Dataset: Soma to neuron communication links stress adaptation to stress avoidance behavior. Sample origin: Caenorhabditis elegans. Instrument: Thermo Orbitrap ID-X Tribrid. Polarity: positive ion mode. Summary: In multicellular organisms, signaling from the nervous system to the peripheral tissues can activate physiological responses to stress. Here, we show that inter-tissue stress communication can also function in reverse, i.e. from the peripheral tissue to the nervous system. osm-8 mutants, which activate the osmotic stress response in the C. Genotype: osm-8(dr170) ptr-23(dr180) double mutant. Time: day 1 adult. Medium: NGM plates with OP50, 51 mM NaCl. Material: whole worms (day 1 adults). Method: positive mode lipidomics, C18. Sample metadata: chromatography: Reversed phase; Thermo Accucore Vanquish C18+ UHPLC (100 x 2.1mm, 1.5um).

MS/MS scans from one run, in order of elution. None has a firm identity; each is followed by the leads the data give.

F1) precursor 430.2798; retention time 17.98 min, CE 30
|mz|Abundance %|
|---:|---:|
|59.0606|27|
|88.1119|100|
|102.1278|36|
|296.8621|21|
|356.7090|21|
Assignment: Low-mass fragments fit 102.1278 C6H16N+, 88.1119 C5H14N+, 59.0606 C2H7N2+. The spectrum may be mixed.

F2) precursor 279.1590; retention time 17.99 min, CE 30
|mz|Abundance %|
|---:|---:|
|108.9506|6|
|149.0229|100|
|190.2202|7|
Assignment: Ion formula probably C16H23O4+. Class: Benzene and substituted derivatives. Estimated probability 0.90.
Possible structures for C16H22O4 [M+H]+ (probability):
26% Diisobutyl phthalate, CC(C)COC(=O)c1ccccc1C(=O)OCC(C)C
5% Dibutyl phthalate, CCCCOC(=O)c1ccccc1C(=O)OCCCC
5% Octyl hydrogen phthalate, CCCCCCCCOC(=O)c1ccccc1C(=O)O
64% something else

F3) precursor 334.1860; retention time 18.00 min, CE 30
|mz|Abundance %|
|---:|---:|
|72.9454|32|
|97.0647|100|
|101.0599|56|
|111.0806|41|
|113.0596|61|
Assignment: The ion is C15H28NO7+. A better scan would help confirm this. Estimated probability 0.92. The spectrum may be mixed.

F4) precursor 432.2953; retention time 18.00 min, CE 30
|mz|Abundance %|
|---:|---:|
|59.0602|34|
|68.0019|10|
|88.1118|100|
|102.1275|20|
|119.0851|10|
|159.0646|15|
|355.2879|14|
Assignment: Ion formula probably C22H42NO7+. A better scan would help confirm this. Estimated probability 0.88. The spectrum may be mixed.

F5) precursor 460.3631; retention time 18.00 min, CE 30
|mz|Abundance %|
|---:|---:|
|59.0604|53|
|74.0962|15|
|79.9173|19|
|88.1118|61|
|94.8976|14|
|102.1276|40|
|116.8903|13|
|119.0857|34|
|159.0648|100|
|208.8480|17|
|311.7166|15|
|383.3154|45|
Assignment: Main product ions: 383.3154 C23H43O4+, 159.0648 C7H11O4+, 119.0857 C9H11+. Ion formula probably C25H50NO6+. Estimated probability 0.80. The spectrum may be mixed.

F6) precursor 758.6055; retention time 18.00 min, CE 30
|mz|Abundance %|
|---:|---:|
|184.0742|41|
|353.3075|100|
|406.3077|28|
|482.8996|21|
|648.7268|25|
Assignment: A weak lead: PE O-38:2, C43H84NO7P, [M+H]+. Estimated probability 0.68.

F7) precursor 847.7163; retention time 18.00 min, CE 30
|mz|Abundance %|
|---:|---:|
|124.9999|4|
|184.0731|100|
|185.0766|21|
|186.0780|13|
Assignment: Ion formula probably C48H98N2O7P+. What was isolated is the M+2 isotope of that ion. Estimated probability 0.78.

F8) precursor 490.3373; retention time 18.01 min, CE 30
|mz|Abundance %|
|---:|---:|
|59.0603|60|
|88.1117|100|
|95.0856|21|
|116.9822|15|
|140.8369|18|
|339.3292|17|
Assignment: Low-mass fragments fit 95.0856 C7H11+, 88.1117 C5H14N+, 59.0603 C2H7N2+. The spectrum may be mixed.

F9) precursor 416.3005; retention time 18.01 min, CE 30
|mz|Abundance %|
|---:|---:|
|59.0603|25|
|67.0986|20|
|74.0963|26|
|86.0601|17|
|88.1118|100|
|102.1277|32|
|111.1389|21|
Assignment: Ion formula probably C22H42NO6+. A better scan would help confirm this. Estimated probability 0.77. The spectrum may be mixed.

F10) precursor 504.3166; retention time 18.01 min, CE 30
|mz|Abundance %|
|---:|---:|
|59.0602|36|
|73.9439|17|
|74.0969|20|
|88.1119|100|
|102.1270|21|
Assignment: Low-mass fragments fit 88.1119 C5H14N+, 59.0602 C2H7N2+. The spectrum may be mixed.

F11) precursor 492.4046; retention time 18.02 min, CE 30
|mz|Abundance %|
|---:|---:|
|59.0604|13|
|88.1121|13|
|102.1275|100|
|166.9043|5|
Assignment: Fragments: 102.1275 C6H16N+, 88.1121 C5H14N+. Ion formula probably C30H54NO4+. Estimated probability 0.65.

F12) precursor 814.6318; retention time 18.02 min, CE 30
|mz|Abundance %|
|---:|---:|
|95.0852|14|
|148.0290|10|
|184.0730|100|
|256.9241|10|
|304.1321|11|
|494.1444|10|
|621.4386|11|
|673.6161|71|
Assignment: Ion formula probably C46H89NO8P+. A better scan would help confirm this. Estimated probability 0.90.

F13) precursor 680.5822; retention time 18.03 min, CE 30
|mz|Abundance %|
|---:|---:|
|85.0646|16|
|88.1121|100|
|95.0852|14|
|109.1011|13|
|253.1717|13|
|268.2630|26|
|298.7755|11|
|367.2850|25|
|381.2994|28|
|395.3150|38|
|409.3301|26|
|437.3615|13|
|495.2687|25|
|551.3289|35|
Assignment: Main product ions: 395.3150 C24H43O4+, 381.2994 C23H41O4+. Ion formula probably C41H78NO6+. Estimated probability 0.88. The spectrum may be mixed.

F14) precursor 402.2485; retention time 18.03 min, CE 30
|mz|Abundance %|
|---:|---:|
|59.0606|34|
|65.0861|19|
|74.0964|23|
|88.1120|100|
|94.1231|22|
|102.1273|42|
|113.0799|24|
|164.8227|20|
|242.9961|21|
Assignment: Ion formula probably C20H36NO7+. Another ion of the same compound would help confirm this. Estimated probability 0.76. The spectrum may be mixed.

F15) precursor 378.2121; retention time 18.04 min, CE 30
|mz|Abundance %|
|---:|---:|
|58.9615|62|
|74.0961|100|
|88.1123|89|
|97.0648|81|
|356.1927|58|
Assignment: The ion is C17H32NO8+. A better scan would help confirm this. Estimated probability 0.94.

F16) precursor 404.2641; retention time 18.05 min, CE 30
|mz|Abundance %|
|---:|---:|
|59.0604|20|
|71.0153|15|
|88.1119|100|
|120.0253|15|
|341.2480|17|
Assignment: Ion formula probably C20H38NO7+. A better scan would help confirm this. Estimated probability 0.83.

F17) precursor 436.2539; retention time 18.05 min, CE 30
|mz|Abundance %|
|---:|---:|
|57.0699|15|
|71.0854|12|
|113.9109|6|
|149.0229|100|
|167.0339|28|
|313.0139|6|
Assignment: Low-mass fragments fit 71.0854 C5H11+, 57.0699 C4H9+. The spectrum may be mixed.

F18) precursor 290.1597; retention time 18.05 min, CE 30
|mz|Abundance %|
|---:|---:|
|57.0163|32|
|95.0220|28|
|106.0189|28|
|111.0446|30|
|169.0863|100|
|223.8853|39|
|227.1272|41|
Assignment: The ion is C13H24NO6+. A better scan would help confirm this. Estimated probability 0.96. The spectrum may be mixed.

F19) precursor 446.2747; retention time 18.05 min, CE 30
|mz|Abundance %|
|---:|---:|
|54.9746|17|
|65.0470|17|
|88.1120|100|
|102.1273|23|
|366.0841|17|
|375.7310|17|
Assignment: Tentative formulas, best first: C22H40NO8+, score 0.39. Low-mass fragments fit 102.1273 C6H16N+, 88.1120 C5H14N+. The spectrum may be mixed.

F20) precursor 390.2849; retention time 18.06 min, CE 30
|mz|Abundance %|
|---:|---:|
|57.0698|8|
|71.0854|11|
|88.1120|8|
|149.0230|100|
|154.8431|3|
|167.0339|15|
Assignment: Ion formula probably C20H40NO6+. Another ion of the same compound would help confirm this. Estimated probability 0.81. The spectrum may be mixed.

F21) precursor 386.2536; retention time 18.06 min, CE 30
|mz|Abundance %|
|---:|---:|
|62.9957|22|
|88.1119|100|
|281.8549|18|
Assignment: Ion formula probably C20H36NO6+. A better scan would help confirm this. Estimated probability 0.88. The spectrum may be mixed.

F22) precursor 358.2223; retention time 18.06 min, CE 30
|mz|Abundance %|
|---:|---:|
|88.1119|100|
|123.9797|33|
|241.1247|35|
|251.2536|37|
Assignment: Ion formula probably C18H32NO6+. A better scan would help confirm this. Estimated probability 0.71. The spectrum may be mixed.

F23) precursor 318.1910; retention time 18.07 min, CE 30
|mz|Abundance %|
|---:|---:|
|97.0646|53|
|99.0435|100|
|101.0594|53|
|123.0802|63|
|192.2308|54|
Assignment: Main product ions: 123.0802 C8H11O+, 99.0435 C5H7O2+. Ion formula probably C15H28NO6+. Estimated probability 0.64.

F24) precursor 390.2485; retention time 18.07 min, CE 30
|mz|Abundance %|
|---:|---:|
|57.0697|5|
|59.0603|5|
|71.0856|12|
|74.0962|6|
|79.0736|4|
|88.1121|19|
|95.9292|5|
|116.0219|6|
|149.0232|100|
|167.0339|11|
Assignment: Low-mass fragments fit 88.1121 C5H14N+, 74.0962 C4H12N+, 71.0856 C5H11+, 59.0603 C2H7N2+, 57.0697 C4H9+.

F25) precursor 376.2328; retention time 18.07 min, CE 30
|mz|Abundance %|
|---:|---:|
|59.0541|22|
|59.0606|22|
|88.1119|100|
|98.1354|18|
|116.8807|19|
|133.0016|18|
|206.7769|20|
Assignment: Ion formula probably C18H34NO7+. Another ion of the same compound would help confirm this.

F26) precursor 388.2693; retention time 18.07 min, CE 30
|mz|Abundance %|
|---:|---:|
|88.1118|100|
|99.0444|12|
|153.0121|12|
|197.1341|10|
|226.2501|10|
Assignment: Fragments: 99.0444 C5H7O2+, 88.1118 C5H14N+. Ion formula probably C20H38NO6+. Estimated probability 0.68. The spectrum may be mixed.

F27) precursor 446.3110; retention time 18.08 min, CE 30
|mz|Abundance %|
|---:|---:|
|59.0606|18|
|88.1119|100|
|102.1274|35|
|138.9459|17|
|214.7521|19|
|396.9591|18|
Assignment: Low-mass fragments fit 102.1274 C6H16N+, 88.1119 C5H14N+, 59.0606 C2H7N2+. The spectrum may be mixed.

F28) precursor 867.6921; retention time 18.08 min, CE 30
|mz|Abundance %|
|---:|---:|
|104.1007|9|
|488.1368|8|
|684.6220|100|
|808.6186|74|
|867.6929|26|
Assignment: Ion formula probably C48H97N2NaO7P+.

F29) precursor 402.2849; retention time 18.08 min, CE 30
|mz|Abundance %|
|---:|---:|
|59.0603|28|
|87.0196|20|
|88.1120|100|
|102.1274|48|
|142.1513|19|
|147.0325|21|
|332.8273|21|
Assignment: Ion formula probably C21H40NO6+. A better scan would help confirm this. Estimated probability 0.88. The spectrum may be mixed.
